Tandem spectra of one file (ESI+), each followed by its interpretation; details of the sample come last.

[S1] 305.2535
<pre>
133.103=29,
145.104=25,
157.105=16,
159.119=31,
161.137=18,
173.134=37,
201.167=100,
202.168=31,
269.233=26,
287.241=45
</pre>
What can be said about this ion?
Neutral losses: 2 H2O to 269.233. Observed at 18.6 min.

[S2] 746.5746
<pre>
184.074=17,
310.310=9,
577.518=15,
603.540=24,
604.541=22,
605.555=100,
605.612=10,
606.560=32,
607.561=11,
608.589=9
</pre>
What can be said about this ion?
Neutral losses: C2H8NO4P to 605.555. Observed at 18.8 min.

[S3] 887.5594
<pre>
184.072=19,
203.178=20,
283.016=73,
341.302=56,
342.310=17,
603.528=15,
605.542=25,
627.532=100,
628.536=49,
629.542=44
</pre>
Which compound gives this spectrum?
Ion C47H84O13P+, likely [M+H]+ of C47H83O13P; structure open. Likely class: Glycerophospholipids. This scan alone may not settle the call. (p = 0.87). Observed at 18.8 min.
Annotated peaks: m/z 203.178 C15H23+; m/z 283.016 C15H8O4P+; m/z 341.302 C21H41O3+; m/z 627.532 C41H71O4+

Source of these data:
Mass spectrometer: maXis
Study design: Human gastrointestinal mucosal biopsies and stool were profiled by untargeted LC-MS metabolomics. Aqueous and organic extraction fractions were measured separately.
Run type: blank
Method: aqueous extract, maXis
Title: Human dataset
Keywords: Human, Gastrointestinal tract
Accession: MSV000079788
